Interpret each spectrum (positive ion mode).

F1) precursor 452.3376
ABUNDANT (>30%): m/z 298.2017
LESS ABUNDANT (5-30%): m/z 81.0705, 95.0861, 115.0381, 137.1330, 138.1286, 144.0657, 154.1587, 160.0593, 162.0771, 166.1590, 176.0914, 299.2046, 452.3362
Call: Tentative composition C26H46NO5+. Estimated probability 0.54. Eluted at 487 s.
Assigned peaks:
81.0705 = C6H9+
95.0861 = C7H11+
115.0381 = C5H7O3+
137.1330 = C10H17+
144.0657 = C6H10NO3+
154.1587 = C10H20N+
166.1590 = C11H20N+
176.0914 = C7H14NO4+
298.2017 = C16H28NO4+
452.3362 = C26H46NO5+ (precursor)

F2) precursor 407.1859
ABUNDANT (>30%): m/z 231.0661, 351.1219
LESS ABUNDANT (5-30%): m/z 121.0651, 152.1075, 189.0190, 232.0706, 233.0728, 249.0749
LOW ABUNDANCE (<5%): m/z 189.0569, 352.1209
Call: Likely formula C25H26O5 ([M+H]+, ion C25H27O5+). Eluted at 487 s.

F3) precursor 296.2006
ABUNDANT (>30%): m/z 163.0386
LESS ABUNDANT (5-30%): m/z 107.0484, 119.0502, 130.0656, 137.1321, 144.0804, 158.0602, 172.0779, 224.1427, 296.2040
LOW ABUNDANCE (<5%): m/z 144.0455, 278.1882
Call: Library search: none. Formula: undetermined. Small ions: 144.0804 C10H10N+, 137.1321 C10H17+, 130.0656 C9H8N+. Eluted at 465 s.

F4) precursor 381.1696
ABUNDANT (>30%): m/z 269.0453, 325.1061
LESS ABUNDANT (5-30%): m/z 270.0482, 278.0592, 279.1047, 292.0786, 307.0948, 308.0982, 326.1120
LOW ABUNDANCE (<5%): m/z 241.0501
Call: Likely formula C23H24O5 ([M+H]+, ion C23H25O5+). Class: Benzopyrans. Estimated probability 0.86. Eluted at 469 s.
Assigned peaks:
241.0501 = C14H9O4+
269.0453 = C15H9O5+
325.1061 = C19H17O5+ (loss of C4H8)

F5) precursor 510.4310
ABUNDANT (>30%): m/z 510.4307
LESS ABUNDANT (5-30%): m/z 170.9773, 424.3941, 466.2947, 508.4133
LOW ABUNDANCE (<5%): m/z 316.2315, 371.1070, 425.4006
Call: Tentative composition C34H56NO2+. Eluted at 481 s.

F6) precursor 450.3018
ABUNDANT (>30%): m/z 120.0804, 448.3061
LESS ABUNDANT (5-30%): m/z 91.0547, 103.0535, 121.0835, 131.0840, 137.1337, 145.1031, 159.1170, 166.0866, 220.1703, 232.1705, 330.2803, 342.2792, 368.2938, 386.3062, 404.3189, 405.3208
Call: Likely the lipid FA 20:5 amide of phenylalanine (C29H39NO3, [M+H]+). Eluted at 493 s.

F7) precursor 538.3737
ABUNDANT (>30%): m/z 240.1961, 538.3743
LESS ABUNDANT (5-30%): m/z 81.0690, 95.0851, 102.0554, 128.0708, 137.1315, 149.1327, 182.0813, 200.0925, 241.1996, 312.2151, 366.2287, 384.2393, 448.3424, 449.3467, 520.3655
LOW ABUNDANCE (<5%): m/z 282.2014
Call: Tentative composition C30H52NO7+. Estimated probability 0.68. Eluted at 464 s.
Assigned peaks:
81.0690 = C6H9+
95.0851 = C7H11+
102.0554 = C4H8NO2+
128.0708 = C6H10NO2+
137.1315 = C10H17+
149.1327 = C11H17+
182.0813 = C9H12NO3+
200.0925 = C9H14NO4+
240.1961 = C14H26NO2+
448.3424 = C27H46NO4+ (loss of C3H6O3)
538.3743 = C30H52NO7+ (precursor)

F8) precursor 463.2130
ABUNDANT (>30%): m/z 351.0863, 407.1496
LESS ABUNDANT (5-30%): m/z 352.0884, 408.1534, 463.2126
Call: Likely formula C28H30O6 ([M+H]+, ion C28H31O6+). Class: Benzopyrans. Estimated probability 0.88. Eluted at 547 s.
Assigned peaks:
351.0863 = C20H15O6+
407.1496 = C24H23O6+ (loss of C4H8)
463.2126 = C28H31O6+ (precursor)

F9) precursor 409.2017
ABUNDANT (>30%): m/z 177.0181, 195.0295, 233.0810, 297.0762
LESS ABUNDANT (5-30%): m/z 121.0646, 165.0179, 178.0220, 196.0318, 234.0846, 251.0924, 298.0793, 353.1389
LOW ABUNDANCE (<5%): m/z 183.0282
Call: Likely 6,8-Diprenylnaringenin, CC(C)=CCc1c(O)c(CC=C(C)C)c2c(c1O)C(=O)CC(c1ccc(O)cc1)O2 (C25H28O5, [M+H]+). Class: Flavonoids. Estimated probability 0.71. Eluted at 448 s.
Assigned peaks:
121.0646 = C8H9O+
165.0179 = C8H5O4+
177.0181 = C9H5O4+
183.0282 = C8H7O5+
195.0295 = C9H7O5+
233.0810 = C13H13O4+
297.0762 = C17H13O5+
353.1389 = C21H21O5+ (loss of C4H8)
Structure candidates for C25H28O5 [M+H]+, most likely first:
6,8-Diprenylnaringenin, CC(C)=CCc1c(O)c(CC=C(C)C)c2c(c1O)C(=O)CC(c1ccc(O)cc1)O2 (0.71)
CC(C)=CCc1c(O)c(CC=C(C)C)c2c(c1O)C(=O)C(c1ccc(O)cc1)CO2 (0.06)
not listed (0.23)

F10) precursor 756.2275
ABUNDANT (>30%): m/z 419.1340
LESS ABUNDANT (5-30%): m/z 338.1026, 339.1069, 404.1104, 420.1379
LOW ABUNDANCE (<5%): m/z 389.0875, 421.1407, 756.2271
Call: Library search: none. Candidate ion formulas, none certain: C38H39NNaO14+, score 0.13; C33H43NO17P+, score 0.11. Eluted at 471 s.

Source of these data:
Source given for the study: food metagenome
MS platform: maXis
Preparation in this study: Standard ethanol extraction; C18 reversed-phase UHPLC; Bruker maXis Impact QTOF, positive polarity data-dependent LC-MS/MS.
This injection: method: dilution 1x; extract: ethanol
Dataset: GFOP - Food - Plate16 fruit/veg
Keywords: Global FoodOmics, GFOP, food, fruit, vegetable, metabolome
Accession: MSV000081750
